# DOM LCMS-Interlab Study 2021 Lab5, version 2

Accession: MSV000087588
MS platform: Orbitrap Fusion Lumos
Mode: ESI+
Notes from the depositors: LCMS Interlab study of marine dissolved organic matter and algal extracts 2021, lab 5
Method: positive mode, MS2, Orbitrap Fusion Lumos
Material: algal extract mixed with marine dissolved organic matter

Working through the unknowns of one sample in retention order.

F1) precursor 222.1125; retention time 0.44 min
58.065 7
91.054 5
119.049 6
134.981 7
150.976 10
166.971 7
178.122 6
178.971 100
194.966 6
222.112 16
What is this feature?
Ion formula probably C12H16NO3+. Much of the strong signal is not assigned to this ion.

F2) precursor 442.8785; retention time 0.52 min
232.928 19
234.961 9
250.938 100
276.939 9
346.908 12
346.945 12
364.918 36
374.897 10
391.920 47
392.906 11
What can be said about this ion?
Likely inorganic or metal-containing ion.

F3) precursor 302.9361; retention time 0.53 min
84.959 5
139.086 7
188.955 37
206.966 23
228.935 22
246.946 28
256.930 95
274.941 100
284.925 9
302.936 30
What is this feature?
Likely inorganic or metal-containing ion.

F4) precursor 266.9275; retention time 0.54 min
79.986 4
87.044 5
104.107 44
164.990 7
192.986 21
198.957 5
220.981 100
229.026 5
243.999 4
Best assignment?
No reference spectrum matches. No confident formula.

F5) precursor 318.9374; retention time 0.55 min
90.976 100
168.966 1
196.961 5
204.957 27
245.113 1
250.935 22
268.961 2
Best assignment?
Likely inorganic or metal-containing ion.

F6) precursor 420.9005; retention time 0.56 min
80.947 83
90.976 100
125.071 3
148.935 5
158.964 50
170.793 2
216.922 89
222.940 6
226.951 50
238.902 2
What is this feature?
Likely inorganic or metal-containing ion.

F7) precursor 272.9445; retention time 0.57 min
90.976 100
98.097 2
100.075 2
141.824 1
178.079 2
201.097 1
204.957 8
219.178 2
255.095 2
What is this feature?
Likely inorganic or metal-containing ion.

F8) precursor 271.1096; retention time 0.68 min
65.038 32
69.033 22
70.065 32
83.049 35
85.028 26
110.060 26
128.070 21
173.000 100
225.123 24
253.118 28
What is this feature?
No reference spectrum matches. No confident formula. Fragments with one fitting formula: 128.070 C6H10NO2+, 110.060 C6H8NO+, 85.028 C4H5O2+, 83.049 C5H7O+, 70.065 C4H8N+, 69.033 C4H5O+, 65.038 C5H5+. Often a marker: 70.065 (proline immonium); isomers are possible.

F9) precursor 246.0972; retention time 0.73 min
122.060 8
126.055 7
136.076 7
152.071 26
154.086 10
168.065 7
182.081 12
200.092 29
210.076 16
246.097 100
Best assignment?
Tentatively Mycosporine glycine, COC1=C(NCC(=O)O)CC(O)(CO)CC1=O (C10H15NO6, [M+H]+). Class: Carboxylic acids and derivatives.
Structure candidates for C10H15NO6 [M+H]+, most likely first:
Mycosporine glycine, COC1=C(NCC(=O)O)CC(O)(CO)CC1=O, p=52%
none of these, p=48%
Fragment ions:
122.060 C7H8NO+
126.055 C6H8NO2+
136.076 C8H10NO+
152.071 C8H10NO2+ (C2H6O4 lost)
154.086 C8H12NO2+ (C2H4O4 lost)
168.065 C8H10NO3+ (C2H6O3 lost)
182.081 C9H12NO3+ (CH2O2 + H2O lost)
200.092 C9H14NO4+ (CH2O2 lost)
210.076 C10H12NO4+ (2 H2O lost)
246.097 precursor

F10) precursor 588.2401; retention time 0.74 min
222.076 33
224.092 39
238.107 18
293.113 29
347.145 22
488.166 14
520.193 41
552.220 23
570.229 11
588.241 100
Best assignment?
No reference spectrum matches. Tentative formulas, best first: C26H42N3O8S2+ 0.09. Losses from the precursor: H2O to 570.229.

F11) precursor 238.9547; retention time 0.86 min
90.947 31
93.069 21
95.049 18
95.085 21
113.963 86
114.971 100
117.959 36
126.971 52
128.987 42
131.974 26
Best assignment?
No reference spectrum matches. No confident formula.

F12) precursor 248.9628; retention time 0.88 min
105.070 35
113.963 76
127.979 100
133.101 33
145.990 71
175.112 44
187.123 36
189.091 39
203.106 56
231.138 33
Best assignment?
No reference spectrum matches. No confident formula.

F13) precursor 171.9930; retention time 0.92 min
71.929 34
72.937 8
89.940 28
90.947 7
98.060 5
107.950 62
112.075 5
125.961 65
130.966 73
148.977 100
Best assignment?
Likely inorganic or metal-containing ion.

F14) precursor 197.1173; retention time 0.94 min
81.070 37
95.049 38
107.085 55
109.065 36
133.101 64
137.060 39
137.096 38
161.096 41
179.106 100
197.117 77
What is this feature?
[M+H]+ of C11H16O3; probably Loliolide, CC1(C)CC(O)CC2(C)OC(=O)C=C12 or a near isomer.
Structure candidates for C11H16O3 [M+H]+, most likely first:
Loliolide, CC1(C)CC(O)CC2(C)OC(=O)C=C12, p=40%
none of these, p=60%
Fragment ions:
81.070 C6H9+
95.049 C6H7O+
107.085 C8H11+ (C3H6O3 lost)
109.065 C7H9O+ (C4H8O2 lost)
133.101 C10H13+ (CH2O2 + H2O lost)
137.060 C8H9O2+ (C3H8O lost)
137.096 C9H13O+ (C2H4O2 lost)
161.096 C11H13O+ (2 H2O lost)
179.106 C11H15O2+ (H2O lost)
197.117 precursor

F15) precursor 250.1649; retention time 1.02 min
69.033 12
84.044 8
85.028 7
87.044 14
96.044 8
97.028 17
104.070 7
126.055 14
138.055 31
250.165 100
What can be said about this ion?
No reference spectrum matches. No confident formula. Fragments with one fitting formula: 104.070 C4H10NO2+, 87.044 C4H7O2+.

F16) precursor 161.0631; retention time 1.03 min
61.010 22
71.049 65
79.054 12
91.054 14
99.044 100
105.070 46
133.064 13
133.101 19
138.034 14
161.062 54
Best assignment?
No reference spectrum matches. No confident formula. Fragments with one fitting formula: 99.044 C5H7O2+, 71.049 C4H7O+.

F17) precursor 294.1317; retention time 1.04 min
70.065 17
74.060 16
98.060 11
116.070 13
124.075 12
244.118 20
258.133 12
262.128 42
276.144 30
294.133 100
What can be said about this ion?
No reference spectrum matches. No confident formula. Fragments with one fitting formula: 124.075 C7H10NO+, 116.070 C5H10NO2+, 98.060 C5H8NO+, 74.060 C3H8NO+, 70.065 C4H8N+. Often a marker: 70.065 (proline immonium); isomers are possible.

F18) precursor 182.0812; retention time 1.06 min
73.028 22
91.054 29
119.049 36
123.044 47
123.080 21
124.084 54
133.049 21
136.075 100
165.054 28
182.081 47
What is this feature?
Likely Tyrosine, NC(Cc1ccc(O)cc1)C(=O)O (C9H11NO3, [M+H]+).
Structure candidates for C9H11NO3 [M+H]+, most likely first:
Tyrosine, NC(Cc1ccc(O)cc1)C(=O)O, p=77%
none of these, p=23%
Fragment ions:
73.028 C3H5O2+
91.054 C7H7+ benzyl/tropylium
119.049 C8H7O+ (CH5NO2 lost)
123.044 C7H7O2+ (C2H5NO lost)
123.080 C8H11O+ (CHNO2 lost)
136.075 C8H10NO+ tyrosine immonium
165.054 C9H9O3+ (NH3 lost)
182.081 precursor

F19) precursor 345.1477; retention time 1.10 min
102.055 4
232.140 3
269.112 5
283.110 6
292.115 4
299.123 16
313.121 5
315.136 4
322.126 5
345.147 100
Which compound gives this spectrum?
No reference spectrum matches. No confident formula. Losses from the precursor: CH2O to 315.136, CH4O to 313.121. Fragments with one fitting formula: 102.055 C4H8NO2+.

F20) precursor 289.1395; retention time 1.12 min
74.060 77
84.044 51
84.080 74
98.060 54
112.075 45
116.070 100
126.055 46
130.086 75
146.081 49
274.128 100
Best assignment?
Ion formula probably C12H21N2O6+.
Fragment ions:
74.060 C3H8NO+
84.044 C4H6NO+
84.080 C5H10N+
98.060 C5H8NO+
112.075 C6H10NO+
116.070 C5H10NO2+
126.055 C6H8NO2+
130.086 C6H12NO2+
146.081 C6H12NO3+

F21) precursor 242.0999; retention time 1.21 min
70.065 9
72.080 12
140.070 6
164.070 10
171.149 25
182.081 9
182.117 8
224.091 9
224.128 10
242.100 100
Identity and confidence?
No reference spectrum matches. No confident formula. Fragments with one fitting formula: 72.080 C4H10N+, 70.065 C4H8N+. Often a marker: 70.065 (proline immonium); isomers are possible.

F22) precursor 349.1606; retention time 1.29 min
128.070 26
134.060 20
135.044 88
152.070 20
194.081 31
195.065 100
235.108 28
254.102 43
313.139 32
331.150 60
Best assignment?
Ion C14H25N2O8+, likely [M+H]+ of C14H24N2O8; structure open.
Fragment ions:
128.070 C6H10NO2+
134.060 C8H8NO+
135.044 C8H7O2+
152.070 C8H10NO2+
235.108 C12H15N2O3+
254.102 C12H16NO5+ (C2H9NO3 lost)
313.139 C14H21N2O6+ (2 H2O lost)

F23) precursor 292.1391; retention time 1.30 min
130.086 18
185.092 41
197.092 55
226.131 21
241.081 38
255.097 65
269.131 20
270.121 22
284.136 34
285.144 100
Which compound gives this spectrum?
Ion formula probably C12H22NO7+. The call may need more than this one scan.

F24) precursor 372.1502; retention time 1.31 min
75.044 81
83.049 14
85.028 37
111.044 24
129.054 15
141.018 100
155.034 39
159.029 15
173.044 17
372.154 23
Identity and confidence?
[M+NH4]+ of C13H22O11; a weak lead is COC1OC(C(=O)O)C(OC2OC(C)C(O)C(O)C2O)C(O)C1O or something close to it.
Fragment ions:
75.044 C3H7O2+
83.049 C5H7O+
85.028 C4H5O2+
111.044 C6H7O2+
129.054 C6H9O3+
141.018 C6H5O4+
155.034 C7H7O4+
159.029 C6H7O5+
173.044 C7H9O5+

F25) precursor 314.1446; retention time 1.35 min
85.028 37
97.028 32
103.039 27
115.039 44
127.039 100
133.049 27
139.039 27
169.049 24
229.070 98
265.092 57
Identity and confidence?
[M+NH4]+ of C11H20O9; a weak lead is COC(=O)C1(OC)CC(O)C(O)C(C(O)C(O)CO)O1 or something close to it.
Structure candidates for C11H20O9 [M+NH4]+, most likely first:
COC(=O)C1(OC)CC(O)C(O)C(C(O)C(O)CO)O1, p=20%
none of these, p=80%
Fragment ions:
85.028 C4H5O2+
97.028 C5H5O2+
103.039 C4H7O3+
115.039 C5H7O3+
127.039 C6H7O3+
133.049 C5H9O4+
139.039 C7H7O3+
169.049 C8H9O4+
229.070 C10H13O6+ (CH11NO3 lost)
265.092 C10H17O8+ (CH7NO lost)

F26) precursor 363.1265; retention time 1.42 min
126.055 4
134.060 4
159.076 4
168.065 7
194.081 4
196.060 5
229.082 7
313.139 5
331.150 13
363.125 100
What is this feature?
Probably not a sample metabolite as such: calcium adduct ion, CaC13H27N2O5S+.

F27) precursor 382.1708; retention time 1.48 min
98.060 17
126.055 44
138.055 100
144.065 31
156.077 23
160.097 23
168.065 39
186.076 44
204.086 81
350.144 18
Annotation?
[M+H]+ of C15H27NO10; a weak lead is alpha-Fucp-(1->3)-GlcpNAcOMe, COC1OC(CO)C(O)C(OC2OC(C)C(O)C(O)C2O)C1NC(C)=O or something close to it. Class: Organooxygen compounds.
Fragment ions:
98.060 C5H8NO+
126.055 C6H8NO2+
138.055 C7H8NO2+
144.065 C6H10NO3+
160.097 C7H14NO3+
168.065 C8H10NO3+
186.076 C8H12NO4+
204.086 C8H14NO5+
350.144 C14H24NO9+ (CH4O lost)

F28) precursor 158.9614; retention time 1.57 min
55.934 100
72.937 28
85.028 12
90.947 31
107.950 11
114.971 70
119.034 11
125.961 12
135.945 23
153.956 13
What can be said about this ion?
Likely inorganic or metal-containing ion.

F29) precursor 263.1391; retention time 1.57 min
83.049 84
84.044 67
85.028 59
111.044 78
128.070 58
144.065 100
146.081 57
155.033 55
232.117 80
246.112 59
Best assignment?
Ion formula probably C14H19N2O3+. The call may need more than this one scan.
Fragment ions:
83.049 C5H7O+
84.044 C4H6NO+
85.028 C4H5O2+
111.044 C6H7O2+
128.070 C6H10NO2+
144.065 C6H10NO3+
146.081 C6H12NO3+
246.112 C14H16NO3+ (NH3 lost)

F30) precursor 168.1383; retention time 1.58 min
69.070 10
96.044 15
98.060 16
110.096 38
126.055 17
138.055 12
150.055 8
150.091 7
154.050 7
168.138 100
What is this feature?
Ion C10H18NO+, likely [M+H]+ of C10H17NO; structure open.
Fragment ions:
69.070 C5H9+ (C5H9NO lost)
96.044 C5H6NO+ (C5H12 lost)
98.060 C5H8NO+ (C5H10 lost)
110.096 C7H12N+ (C3H6O lost)
168.138 precursor

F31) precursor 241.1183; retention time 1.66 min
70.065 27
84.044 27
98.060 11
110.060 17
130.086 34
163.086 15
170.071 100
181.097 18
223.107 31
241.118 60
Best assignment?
The ion is C11H17N2O4+. Class: Carboxylic acids and derivatives.
Fragment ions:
70.065 C4H8N+
84.044 C4H6NO+
98.060 C5H8NO+
110.060 C6H8NO+
130.086 C6H12NO2+
163.086 C9H11N2O+ (C2H6O3 lost)
181.097 C9H13N2O2+ (C2H4O2 lost)
223.107 C11H15N2O3+ (H2O lost)
241.118 precursor

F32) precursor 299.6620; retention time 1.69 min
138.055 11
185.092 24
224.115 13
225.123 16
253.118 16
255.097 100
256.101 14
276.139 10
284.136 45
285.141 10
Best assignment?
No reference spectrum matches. No confident formula.

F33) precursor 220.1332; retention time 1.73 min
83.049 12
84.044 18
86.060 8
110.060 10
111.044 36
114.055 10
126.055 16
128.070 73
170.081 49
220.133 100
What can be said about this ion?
Ion C13H18NO2+, likely [M+H]+ of C13H17NO2; structure open.
Fragment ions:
83.049 C5H7O+
84.044 C4H6NO+
86.060 C4H8NO+
110.060 C6H8NO+
111.044 C6H7O2+
114.055 C5H8NO2+
126.055 C6H8NO2+ (C7H10 lost)
128.070 C6H10NO2+ (C7H8 lost)
220.133 precursor

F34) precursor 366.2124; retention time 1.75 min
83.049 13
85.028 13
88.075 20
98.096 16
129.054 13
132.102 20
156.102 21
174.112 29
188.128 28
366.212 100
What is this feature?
Ion C16H32NO8+, likely [M+H]+ of C16H31NO8; structure open.
Fragment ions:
83.049 C5H7O+
85.028 C4H5O2+
88.075 C4H10NO+
98.096 C6H12N+
129.054 C6H9O3+
132.102 C6H14NO2+
156.102 C8H14NO2+
174.112 C8H16NO3+
188.128 C9H18NO3+
366.212 precursor
